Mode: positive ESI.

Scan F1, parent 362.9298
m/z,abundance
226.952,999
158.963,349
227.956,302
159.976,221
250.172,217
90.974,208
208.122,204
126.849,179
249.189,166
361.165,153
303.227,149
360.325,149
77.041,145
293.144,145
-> Likely inorganic or metal-containing ion. A better scan would help confirm this. Confidence 0.78. Retention time: 529 s.

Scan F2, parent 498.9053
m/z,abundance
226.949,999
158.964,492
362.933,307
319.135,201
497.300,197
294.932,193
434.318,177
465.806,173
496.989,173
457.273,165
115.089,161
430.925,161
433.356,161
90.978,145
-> Likely inorganic or metal-containing ion. A better scan would help confirm this. Confidence 0.59. Retention time: 532 s.

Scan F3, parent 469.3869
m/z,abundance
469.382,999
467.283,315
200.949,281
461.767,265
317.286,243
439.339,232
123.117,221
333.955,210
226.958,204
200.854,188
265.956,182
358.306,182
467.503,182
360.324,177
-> Small ions: 123.117 C9H15+. Retention time: 532 s.

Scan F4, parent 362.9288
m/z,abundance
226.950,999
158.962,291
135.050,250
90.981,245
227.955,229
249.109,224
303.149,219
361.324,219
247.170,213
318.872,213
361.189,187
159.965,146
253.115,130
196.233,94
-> Likely inorganic or metal-containing ion. A better scan would help confirm this. Confidence 0.78. Retention time: 534 s.

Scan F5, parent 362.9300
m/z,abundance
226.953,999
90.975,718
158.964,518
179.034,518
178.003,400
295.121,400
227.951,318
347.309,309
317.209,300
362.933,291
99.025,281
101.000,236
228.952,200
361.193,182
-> Likely inorganic or metal-containing ion. A better scan would help confirm this. Confidence 0.77. Retention time: 535 s.

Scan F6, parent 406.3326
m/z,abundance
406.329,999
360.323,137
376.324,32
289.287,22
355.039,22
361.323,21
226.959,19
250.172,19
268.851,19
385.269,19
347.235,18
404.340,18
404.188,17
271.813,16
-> The ion is C23H45NNaO3+. Another ion of the same compound would help confirm this. Retention time: 539 s.

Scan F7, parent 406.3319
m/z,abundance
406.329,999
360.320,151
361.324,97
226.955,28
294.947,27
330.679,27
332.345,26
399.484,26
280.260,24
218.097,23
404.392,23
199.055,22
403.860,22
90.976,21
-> The ion is C23H45NNaO3+. Another ion of the same compound would help confirm this. Retention time: 540 s.

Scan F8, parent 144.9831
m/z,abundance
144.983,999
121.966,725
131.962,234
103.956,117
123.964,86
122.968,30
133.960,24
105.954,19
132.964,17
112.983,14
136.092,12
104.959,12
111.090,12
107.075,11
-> Likely inorganic or metal-containing ion. A better scan would help confirm this. Confidence 0.78. Retention time: 542 s.

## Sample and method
Species: Homo sapiens
Instrument: maXis
Method: C18 reverse phase, ESI positive, maXis
Material: hand skin swab
Extract: ethanol-water (1:1)
Clinical group: healthy
Data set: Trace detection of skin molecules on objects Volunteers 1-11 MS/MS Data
